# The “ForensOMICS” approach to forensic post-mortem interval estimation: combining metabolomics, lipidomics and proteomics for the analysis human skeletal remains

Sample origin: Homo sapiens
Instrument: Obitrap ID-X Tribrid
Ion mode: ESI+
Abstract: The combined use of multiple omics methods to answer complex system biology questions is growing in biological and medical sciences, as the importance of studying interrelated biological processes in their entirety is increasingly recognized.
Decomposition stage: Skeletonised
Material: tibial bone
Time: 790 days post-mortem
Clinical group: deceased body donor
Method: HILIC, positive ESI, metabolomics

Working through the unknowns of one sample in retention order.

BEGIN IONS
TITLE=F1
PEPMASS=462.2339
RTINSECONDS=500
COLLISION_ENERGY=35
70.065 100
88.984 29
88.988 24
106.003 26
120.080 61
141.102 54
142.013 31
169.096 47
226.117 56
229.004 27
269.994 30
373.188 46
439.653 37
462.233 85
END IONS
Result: Likely formula C22H31N5O6 ([M+H]+, ion C22H32N5O6+). A better scan would help confirm this. (p = 0.91).
Possible structures for C22H31N5O6 [M+H]+ (probability): CC(NC(=O)C(Cc1ccccc1)NC(=O)CNC(=O)C(C)NC(=O)C1CCCN1)C(=O)O (in silico), p=19% | none of these, p=81%
Peak assignments: 70.065 C4H8N+ | 106.003 C4N3O+ | 120.080 C8H10N+ | 141.102 C7H13N2O+ | 142.013 C5H4NO4+ | 169.096 C8H13N2O2+ | 226.117 C10H16N3O3+ | 462.233 precursor

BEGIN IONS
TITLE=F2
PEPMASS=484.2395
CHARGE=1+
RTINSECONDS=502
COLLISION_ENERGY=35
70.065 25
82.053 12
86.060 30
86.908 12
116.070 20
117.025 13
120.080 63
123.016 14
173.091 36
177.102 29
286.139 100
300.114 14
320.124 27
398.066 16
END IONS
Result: Not annotated.

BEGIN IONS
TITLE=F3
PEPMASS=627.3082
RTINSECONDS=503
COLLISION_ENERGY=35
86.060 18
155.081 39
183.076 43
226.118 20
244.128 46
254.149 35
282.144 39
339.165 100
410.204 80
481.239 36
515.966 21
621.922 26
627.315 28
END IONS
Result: No annotation.

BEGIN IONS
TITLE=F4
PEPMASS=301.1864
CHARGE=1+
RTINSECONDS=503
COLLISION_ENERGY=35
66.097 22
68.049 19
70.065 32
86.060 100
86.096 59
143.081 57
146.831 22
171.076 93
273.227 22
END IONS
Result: Likely formula C13H24N4O4 ([M+H]+, ion C13H25N4O4+). (p = 0.84).
Peak assignments: 68.049 C4H6N+ | 70.065 C4H8N+ | 86.060 C4H8NO+ | 86.096 C5H12N+ | 143.081 C6H11N2O2+ | 171.076 C7H11N2O3+

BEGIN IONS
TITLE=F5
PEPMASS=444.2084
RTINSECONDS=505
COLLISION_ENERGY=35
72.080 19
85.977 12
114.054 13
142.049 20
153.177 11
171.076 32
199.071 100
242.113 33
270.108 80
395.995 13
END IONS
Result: No confident match or formula.

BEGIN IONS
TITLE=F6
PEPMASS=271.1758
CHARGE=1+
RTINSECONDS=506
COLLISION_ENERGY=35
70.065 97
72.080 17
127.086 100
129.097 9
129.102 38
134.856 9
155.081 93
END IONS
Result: Likely formula C12H22N4O3 ([M+H]+, ion C12H23N4O3+). (p = 0.87).
Possible structures for C12H22N4O3 [M+H]+ (probability): CC(C)C(NC(=O)CNC(=O)C1CCCN1)C(N)=O (in silico), p=9% | CC(C)C(NC(=O)C1CCCN1C(=O)CN)C(N)=O (in silico), p=6% | none of these, p=85%
Peak assignments: 70.065 C4H8N+ | 72.080 C4H10N+ | 127.086 C6H11N2O+ | 129.102 C6H13N2O+ | 155.081 C7H11N2O2+

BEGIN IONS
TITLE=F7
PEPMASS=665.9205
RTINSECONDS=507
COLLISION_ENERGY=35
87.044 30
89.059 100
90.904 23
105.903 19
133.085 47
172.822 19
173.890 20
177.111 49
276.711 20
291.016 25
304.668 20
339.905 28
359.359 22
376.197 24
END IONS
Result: Not annotated. The spectrum may be mixed.

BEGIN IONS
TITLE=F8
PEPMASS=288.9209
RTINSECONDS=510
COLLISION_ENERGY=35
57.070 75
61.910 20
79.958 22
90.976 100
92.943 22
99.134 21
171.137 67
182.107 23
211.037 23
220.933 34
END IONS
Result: Unknown.

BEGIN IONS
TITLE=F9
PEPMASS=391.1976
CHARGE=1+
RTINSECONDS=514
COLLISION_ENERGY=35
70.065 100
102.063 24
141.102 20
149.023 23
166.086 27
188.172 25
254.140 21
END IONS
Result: Unknown.

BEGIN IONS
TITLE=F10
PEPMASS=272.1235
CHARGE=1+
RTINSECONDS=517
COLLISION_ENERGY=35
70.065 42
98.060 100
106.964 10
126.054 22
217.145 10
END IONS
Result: Best ion formula, uncertain: C11H18N3O5+. (p = 0.85).
Peak assignments: 70.065 C4H8N+ | 98.060 C5H8NO+ | 126.054 C6H8NO2+

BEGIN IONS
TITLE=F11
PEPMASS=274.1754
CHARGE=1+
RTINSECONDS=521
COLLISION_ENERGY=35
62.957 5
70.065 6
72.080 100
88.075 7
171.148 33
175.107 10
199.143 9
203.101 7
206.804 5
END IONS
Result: Tentatively Val-Val-Gly, CC(C)C(N)C(=O)NC(C(=O)NCC(=O)O)C(C)C or a related isomer (C12H23N3O4, [M+H]+). (p = 0.58).
Possible structures for C12H23N3O4 [M+H]+ (probability): Val-Val-Gly, CC(C)C(N)C(=O)NC(C(=O)NCC(=O)O)C(C)C, p=58% | none of these, p=42%
Peak assignments: 70.065 C4H8N+ | 72.080 C4H10N+ | 88.075 C4H10NO+ | 171.148 C9H19N2O+ | 175.107 C7H15N2O3+ | 199.143 C10H19N2O2+ | 203.101 C8H15N2O4+

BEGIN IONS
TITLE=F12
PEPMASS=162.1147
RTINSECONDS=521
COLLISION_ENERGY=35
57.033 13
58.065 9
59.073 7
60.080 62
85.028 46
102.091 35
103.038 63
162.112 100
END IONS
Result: No annotation.

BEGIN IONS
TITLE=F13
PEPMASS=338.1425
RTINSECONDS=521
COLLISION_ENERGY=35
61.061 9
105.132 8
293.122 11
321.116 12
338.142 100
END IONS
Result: Best ion formula, uncertain: C12H21N5NaO5+. A better scan would help confirm this.

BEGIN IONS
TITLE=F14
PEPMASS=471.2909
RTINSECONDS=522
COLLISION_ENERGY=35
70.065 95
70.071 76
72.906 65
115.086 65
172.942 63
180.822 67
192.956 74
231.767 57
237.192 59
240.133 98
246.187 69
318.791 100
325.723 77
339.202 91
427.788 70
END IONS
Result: Best ion formula, uncertain: C21H39N6O6+. Another ion of the same compound would help confirm this. Much of the strong signal is not assigned to this ion. The spectrum may be mixed.

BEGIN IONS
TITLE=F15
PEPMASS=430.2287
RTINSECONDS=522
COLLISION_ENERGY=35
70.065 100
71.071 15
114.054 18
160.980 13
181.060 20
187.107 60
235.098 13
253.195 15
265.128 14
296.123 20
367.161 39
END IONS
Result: Not annotated.

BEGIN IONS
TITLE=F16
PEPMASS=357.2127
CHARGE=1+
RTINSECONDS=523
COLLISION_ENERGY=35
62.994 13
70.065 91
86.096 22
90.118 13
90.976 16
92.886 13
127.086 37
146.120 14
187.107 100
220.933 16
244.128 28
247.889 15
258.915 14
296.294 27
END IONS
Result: Unknown.

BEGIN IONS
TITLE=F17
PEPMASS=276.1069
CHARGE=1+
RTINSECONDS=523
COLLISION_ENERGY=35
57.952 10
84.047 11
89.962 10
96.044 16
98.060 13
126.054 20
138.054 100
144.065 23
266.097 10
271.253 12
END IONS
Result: Likely N-Acetylmuramic Acid, CC(=O)NC1C(O)OC(CO)C(O)C1OC(C)C(=O)O or a close isomer (C11H19NO8, [M+H-H2O]+). Likely class: Organooxygen compounds. (p = 0.78).
Possible structures (probability): N-Acetylmuramic Acid, CC(=O)NC1C(O)OC(CO)C(O)C1OC(C)C(=O)O as [M+H-H2O]+, p=37% | CC(O)=NC1C2OCC(O2)C(O)C1OC(C)C(=O)O as [M+H]+, p=13% | none of these, p=50%
Peak assignments: 96.044 C5H6NO+ | 98.060 C5H8NO+ | 126.054 C6H8NO2+ | 138.054 C7H8NO2+ | 144.065 C6H10NO3+

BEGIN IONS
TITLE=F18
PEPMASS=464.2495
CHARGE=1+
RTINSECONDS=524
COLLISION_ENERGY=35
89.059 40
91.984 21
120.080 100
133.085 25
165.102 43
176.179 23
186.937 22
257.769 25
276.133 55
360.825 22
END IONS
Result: No annotation.

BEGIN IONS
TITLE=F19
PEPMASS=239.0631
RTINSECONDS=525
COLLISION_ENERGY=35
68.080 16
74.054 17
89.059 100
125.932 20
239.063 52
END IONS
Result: Likely formula C8H12N2O5 ([M+Na]+, ion C8H12N2NaO5+). Another ion of the same compound would help confirm this. (p = 0.78) The spectrum may be mixed.
Peak assignments: 89.059 C4H9O2+ | 239.063 precursor
